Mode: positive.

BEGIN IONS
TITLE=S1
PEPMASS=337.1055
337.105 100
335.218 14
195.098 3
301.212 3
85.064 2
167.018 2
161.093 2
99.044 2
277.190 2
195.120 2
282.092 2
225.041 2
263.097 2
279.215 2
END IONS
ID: Tentative composition C18H18NaO5+. Another ion of the same compound would help confirm this. Elutes at 3.5 min.

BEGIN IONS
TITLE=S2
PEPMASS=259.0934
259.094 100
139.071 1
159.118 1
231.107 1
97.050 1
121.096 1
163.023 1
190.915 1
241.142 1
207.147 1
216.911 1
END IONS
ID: Tentative composition C13H16NaO4+. This scan alone may not settle the call. Elutes at 3.5 min.

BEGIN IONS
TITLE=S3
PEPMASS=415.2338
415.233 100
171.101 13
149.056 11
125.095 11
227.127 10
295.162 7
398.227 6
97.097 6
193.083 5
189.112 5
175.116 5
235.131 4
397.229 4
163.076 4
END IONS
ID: The ion is C21H35O8+. This scan alone may not settle the call. Elutes at 3.5 min.

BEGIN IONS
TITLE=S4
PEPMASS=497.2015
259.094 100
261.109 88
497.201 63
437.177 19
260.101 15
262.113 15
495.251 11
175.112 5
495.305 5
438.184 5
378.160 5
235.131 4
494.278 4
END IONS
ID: Losses from the precursor: C2H4O2 to 437.177. Tentative composition C22H34NaO11+. This scan alone may not settle the call. Elutes at 3.5 min.

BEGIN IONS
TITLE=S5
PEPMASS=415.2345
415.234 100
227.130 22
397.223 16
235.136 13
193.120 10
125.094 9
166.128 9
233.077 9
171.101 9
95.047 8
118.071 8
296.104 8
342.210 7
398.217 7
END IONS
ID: Losses from the precursor: H2O to 397.223. Tentative composition C21H35O8+. This scan alone may not settle the call. Elutes at 3.5 min.

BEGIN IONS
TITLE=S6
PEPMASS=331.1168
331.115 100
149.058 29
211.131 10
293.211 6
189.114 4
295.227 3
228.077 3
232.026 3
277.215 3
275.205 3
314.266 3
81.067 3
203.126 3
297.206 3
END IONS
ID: Likely formula C18H18O6 ([M+H]+, ion C18H19O6+). Likely class: Benzene and substituted derivatives. This scan alone may not settle the call. Elutes at 3.5 min.
Structure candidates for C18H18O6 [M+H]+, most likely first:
O=C(OCCOCCOC(=O)c1ccc(O)cc1)c1ccccc1 (in silico) 6%
O=C(OCCOCCOC(=O)c1ccccc1O)c1ccccc1 (in silico) 4%
other 90%

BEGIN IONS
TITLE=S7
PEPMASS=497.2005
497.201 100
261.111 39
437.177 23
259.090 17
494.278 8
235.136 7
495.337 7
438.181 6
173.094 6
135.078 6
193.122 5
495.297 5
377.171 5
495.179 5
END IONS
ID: Losses from the precursor: C2H4O2 to 437.177, C12H20O10 to 173.094. Tentative composition C22H34NaO11+. This scan alone may not settle the call. Elutes at 3.5 min.

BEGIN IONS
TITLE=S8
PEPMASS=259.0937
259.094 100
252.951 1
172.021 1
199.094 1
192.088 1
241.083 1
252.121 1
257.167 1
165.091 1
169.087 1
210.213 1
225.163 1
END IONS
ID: Losses from the precursor: H2O to 241.083. Tentative composition C13H16NaO4+. This scan alone may not settle the call. Elutes at 3.5 min.

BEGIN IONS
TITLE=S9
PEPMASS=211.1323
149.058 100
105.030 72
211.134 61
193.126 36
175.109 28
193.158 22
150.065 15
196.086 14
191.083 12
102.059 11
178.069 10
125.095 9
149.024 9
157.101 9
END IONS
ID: Losses from the precursor: 2 H2O to 175.109. Tentative composition C12H19O3+. Elutes at 3.5 min.

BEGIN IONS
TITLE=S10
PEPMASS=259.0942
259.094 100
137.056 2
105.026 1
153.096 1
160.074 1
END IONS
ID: The ion is C13H16NaO4+. Another ion of the same compound would help confirm this. Elutes at 3.6 min.

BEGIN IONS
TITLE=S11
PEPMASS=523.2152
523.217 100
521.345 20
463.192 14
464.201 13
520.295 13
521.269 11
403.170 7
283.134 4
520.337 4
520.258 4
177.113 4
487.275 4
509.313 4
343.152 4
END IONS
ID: Losses from the precursor: C2H4O2 to 463.192, C6H12O6 to 343.152. Tentative composition C24H36NaO11+. This scan alone may not settle the call. Elutes at 3.6 min.

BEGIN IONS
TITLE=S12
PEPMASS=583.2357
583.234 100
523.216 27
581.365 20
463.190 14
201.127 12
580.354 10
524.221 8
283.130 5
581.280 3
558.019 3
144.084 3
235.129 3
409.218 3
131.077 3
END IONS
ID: Losses from the precursor: C2H4O2 to 523.216. Tentative composition C26H40NaO13+. Elutes at 3.6 min.

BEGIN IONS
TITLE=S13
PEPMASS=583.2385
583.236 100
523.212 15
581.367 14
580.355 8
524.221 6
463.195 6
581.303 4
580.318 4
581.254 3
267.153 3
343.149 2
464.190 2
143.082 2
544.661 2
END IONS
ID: Losses from the precursor: C2H4O2 to 523.212. Tentative composition C26H40NaO13+. This scan alone may not settle the call. Elutes at 3.6 min.

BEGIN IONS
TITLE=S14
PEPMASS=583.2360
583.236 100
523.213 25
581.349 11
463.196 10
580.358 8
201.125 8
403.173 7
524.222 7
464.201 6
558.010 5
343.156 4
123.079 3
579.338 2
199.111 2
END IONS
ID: Losses from the precursor: C2H4O2 to 523.213, C6H12O6 to 403.173. Tentative composition C26H40NaO13+. This scan alone may not settle the call. Elutes at 3.6 min.

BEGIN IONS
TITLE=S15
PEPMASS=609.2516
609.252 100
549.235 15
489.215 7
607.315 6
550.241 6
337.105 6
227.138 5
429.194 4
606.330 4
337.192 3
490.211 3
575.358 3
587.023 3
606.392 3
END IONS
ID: Tentative composition C28H42NaO13+. This scan alone may not settle the call. Elutes at 3.7 min.

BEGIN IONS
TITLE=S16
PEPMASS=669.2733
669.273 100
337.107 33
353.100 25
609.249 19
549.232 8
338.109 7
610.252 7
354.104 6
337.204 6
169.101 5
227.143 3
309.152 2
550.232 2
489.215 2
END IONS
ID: Losses from the precursor: C2H4O2 to 609.249. Tentative composition C30H46NaO15+. Elutes at 3.7 min.

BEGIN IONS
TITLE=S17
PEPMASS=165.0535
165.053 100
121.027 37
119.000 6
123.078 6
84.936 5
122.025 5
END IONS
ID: Tentative composition C9H9O3+. Elutes at 3.8 min.

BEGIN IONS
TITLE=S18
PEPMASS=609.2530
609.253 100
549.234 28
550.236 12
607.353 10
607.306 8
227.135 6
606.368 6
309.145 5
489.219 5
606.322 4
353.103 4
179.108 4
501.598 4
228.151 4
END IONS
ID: Losses from the precursor: C2H4O2 to 549.234. Tentative composition C28H42NaO13+. This scan alone may not settle the call. Elutes at 3.8 min.

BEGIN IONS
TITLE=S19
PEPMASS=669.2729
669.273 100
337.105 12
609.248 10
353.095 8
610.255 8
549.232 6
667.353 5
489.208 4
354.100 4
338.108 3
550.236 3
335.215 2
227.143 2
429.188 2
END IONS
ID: Losses from the precursor: C2H4O2 to 609.248, C6H12O6 to 489.208. Elutes at 3.8 min.

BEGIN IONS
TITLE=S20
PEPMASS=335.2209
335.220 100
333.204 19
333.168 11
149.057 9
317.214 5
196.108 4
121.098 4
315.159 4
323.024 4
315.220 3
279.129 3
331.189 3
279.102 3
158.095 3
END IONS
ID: Tentative composition C20H31O4+. This scan alone may not settle the call. Elutes at 3.8 min.

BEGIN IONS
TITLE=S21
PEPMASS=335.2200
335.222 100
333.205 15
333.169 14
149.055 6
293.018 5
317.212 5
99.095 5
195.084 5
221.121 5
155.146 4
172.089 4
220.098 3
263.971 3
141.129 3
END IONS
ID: Tentative composition C20H31O4+. This scan alone may not settle the call. Elutes at 3.8 min.

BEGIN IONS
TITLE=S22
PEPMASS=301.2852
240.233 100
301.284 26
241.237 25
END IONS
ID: Likely formula C17H36N2O2 ([M+H]+, ion C17H37N2O2+). This scan alone may not settle the call. Elutes at 3.8 min.
Structure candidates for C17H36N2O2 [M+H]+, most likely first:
lauramidopropyl dimethylamine oxide, CCCCCCCCCCCC(=O)NCCC[N+](C)(C)[O-] 45%
other 55%

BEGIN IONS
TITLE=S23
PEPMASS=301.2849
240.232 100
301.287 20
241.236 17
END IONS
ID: Likely formula C17H36N2O2 ([M+H]+, ion C17H37N2O2+). This scan alone may not settle the call. Elutes at 3.8 min.
Structure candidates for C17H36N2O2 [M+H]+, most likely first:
lauramidopropyl dimethylamine oxide, CCCCCCCCCCCC(=O)NCCC[N+](C)(C)[O-] 45%
other 55%

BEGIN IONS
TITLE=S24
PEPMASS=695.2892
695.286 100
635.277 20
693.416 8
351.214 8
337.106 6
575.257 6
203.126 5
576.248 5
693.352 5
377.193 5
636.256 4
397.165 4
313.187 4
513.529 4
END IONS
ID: Tentative composition C32H48NaO15+. This scan alone may not settle the call. Elutes at 3.8 min.

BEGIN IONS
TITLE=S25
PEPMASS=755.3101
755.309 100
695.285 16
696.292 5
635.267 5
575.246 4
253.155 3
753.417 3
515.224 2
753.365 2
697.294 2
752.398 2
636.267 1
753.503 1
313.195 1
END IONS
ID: Losses from the precursor: C2H4O2 to 695.285, C6H12O6 to 575.246. Tentative composition C34H52NaO17+. Elutes at 3.8 min.

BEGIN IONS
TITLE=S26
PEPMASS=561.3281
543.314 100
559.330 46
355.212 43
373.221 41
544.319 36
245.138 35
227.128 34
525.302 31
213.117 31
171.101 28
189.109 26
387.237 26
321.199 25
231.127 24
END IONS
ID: Losses from the precursor: H2O to 543.314, 2 H2O to 525.302. Tentative composition C28H49O11+. Elutes at 3.8 min.

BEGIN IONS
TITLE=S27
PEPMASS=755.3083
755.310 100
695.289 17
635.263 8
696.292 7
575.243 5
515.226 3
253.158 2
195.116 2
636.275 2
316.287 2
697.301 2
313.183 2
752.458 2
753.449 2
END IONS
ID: Losses from the precursor: C2H4O2 to 695.289, C6H12O6 to 575.243. Tentative composition C34H52NaO17+. Elutes at 3.9 min.

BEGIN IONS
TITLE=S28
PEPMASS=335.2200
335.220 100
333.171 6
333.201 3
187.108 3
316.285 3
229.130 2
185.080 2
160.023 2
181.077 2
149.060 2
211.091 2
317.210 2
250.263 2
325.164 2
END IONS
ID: Losses from the precursor: H2O to 317.210. Tentative composition C20H31O4+. This scan alone may not settle the call. Elutes at 3.9 min.

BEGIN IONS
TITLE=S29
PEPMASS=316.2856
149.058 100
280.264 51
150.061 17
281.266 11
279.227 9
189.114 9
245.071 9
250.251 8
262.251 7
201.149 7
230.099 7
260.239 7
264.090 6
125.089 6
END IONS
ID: Losses from the precursor: 2 H2O to 280.264. Tentative composition C18H38NO3+. Some main peaks are unassigned, so the spectrum may be mixed. Elutes at 3.9 min.

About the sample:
Species: Homo sapiens
Instrument: maXis
Study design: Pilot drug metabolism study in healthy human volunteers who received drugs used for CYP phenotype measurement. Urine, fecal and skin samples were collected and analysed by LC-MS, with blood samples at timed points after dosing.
Material: skin
Clinical group: healthy
Title: DrugMetabolism
Repository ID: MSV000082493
